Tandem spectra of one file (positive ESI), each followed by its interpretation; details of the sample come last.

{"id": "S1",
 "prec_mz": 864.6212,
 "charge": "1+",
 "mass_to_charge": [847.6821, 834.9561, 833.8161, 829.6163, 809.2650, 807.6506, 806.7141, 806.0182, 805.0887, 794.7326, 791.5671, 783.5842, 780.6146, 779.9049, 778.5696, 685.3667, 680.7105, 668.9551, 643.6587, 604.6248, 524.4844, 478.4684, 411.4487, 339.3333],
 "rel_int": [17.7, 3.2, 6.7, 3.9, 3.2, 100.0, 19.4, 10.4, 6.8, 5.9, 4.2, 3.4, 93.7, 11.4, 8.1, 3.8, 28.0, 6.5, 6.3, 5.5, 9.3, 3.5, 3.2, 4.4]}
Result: Best ion formula, uncertain: C46H90NO11S+. This scan alone may not settle the call. It comes off at 1055 s.

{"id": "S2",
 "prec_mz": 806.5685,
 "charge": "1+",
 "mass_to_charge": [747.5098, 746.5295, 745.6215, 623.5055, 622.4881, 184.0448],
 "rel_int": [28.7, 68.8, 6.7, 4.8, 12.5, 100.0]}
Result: Best ion formula, uncertain: C46H81NO8P+. It comes off at 1059 s.

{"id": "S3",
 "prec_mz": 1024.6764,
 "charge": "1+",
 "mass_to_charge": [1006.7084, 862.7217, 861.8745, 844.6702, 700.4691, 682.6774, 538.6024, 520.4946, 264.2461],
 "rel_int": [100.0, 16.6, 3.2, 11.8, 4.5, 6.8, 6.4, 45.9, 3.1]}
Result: Best ion formula, uncertain: C52H98NO18+. This scan alone may not settle the call. Much of the strong signal is not assigned to this ion. It comes off at 1069 s.

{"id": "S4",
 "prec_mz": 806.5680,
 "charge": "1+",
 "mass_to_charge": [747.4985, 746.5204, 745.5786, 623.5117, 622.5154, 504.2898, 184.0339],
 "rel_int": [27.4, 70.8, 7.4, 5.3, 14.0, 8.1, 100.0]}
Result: Best ion formula, uncertain: C46H81NO8P+. This scan alone may not settle the call. It comes off at 1080 s.

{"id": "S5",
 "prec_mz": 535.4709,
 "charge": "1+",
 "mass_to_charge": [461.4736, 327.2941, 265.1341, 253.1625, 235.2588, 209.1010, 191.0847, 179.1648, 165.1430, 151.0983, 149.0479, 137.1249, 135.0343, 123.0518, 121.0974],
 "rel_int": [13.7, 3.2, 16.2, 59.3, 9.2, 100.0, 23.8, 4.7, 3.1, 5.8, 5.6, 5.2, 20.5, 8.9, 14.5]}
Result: The ion is C34H63O4+. This scan alone may not settle the call. It comes off at 1085 s.

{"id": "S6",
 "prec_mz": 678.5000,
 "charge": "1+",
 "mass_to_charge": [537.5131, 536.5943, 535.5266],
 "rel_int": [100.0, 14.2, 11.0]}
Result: Reads as inorganic or metal-containing ion. This scan alone may not settle the call. Confidence 0.78. It comes off at 1091 s.

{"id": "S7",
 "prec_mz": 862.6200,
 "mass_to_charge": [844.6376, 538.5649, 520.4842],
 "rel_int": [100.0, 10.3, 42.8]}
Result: Best ion formula, uncertain: C46H88NO13+. This scan alone may not settle the call. Much of the strong signal is not assigned to this ion. It comes off at 1104 s.

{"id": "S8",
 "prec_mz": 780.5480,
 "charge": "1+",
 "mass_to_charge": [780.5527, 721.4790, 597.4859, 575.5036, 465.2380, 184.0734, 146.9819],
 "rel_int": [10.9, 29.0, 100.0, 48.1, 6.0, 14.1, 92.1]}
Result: C42H80NNaO8P+; most likely C42H80NO8P as [M+Na]+. No structure assigned. Class: Glycerophospholipids. Confidence 0.83. It comes off at 1153 s.
Peaks:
- 146.9819: C2H5NaO4P+
- 465.2380: C23H39NaO6P+
- 575.5036: C37H67O4+
- 721.4790: C39H71NaO8P+ loss of C3H9N
- 780.5527: precursor

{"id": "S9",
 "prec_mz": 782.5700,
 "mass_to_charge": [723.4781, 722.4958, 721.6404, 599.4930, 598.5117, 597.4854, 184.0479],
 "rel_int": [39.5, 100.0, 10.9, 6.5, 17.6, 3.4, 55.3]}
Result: Best ion formula, uncertain: C44H81NO8P+. This scan alone may not settle the call. It comes off at 1154 s.

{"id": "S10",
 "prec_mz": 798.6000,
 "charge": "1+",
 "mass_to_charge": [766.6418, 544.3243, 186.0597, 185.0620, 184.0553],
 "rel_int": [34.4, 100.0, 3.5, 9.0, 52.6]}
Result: Best ion formula, uncertain: C45H85NO8P+. This scan alone may not settle the call. Much of the strong signal is not assigned to this ion. It comes off at 1171 s.

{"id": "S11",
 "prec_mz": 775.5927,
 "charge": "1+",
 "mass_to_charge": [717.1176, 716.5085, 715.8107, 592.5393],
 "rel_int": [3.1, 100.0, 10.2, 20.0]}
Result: Best ion formula, uncertain: C42H84N2O8P+. This scan alone may not settle the call. It comes off at 1173 s.

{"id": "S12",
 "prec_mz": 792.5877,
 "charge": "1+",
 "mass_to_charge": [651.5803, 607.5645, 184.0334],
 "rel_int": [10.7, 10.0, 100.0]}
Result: Best ion formula, uncertain: C46H83NO7P+. This scan alone may not settle the call. Much of the strong signal is not assigned to this ion. It comes off at 1179 s.

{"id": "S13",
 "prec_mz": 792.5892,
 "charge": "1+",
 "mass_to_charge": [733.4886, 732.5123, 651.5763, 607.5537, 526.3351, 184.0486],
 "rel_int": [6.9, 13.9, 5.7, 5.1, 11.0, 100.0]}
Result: Best ion formula, uncertain: C46H83NO7P+. Confidence 0.85. It comes off at 1200 s.

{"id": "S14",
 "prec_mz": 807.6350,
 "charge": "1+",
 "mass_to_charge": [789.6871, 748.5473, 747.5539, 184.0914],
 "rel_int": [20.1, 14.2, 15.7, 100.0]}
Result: Best ion formula, uncertain: C47H88N2O6P+. This scan alone may not settle the call. Much of the strong signal is not assigned to this ion. It comes off at 1211 s.

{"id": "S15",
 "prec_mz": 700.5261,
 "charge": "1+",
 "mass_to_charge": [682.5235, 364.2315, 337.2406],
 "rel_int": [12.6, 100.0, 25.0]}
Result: C39H75NO7P+; most likely C39H74NO7P as [M+H]+. No structure assigned. This scan alone may not settle the call. Confidence 0.77. It comes off at 1238 s.
Peaks:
- 337.2406: C23H31NO+•

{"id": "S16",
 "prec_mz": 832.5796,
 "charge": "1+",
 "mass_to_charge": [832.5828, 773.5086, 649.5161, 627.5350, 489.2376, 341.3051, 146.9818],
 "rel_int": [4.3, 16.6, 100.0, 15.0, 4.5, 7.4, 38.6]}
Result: A weak lead: PC 38:4, C46H84NO8P, [M+Na]+. Confidence 0.50. It comes off at 1247 s.
Peaks:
- 146.9818: C2H5NaO4P+
- 341.3051: C21H41O3+
- 489.2376: C25H39NaO6P+
- 627.5350: C41H71O4+
- 773.5086: C43H75NaO8P+ loss of C3H9N
- 832.5828: precursor

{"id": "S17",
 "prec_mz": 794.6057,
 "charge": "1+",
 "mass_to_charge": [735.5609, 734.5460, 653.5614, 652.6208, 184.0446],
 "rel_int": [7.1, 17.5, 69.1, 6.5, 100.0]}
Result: Best ion formula, uncertain: C46H85NO7P+. It comes off at 1254 s.

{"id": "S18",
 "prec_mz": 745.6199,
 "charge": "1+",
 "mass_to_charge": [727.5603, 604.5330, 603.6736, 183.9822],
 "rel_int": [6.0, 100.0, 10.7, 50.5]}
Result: Likely the lipid PE-Cer 40:1;O2 (C42H85N2O6P, [M+H]+). This scan alone may not settle the call. Confidence 0.72. It comes off at 1264 s.

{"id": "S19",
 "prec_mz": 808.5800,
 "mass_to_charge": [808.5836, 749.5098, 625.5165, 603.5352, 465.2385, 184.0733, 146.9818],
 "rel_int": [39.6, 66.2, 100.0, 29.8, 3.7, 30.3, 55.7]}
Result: Best ion formula, uncertain: C44H84NNaO8P+. Confidence 0.64. It comes off at 1270 s.
Peaks:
- 146.9818: C2H5NaO4P+
- 603.5352: C39H71O4+
- 749.5098: C41H75NaO8P+ loss of C3H9N
- 808.5836: precursor

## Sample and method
Source: Homo sapiens
Acquired on: LTQ Velos ETD
Method: LC-MS/MS lipidomics positive mode
Clinical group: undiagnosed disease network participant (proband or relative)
Material: blood plasma
Dataset: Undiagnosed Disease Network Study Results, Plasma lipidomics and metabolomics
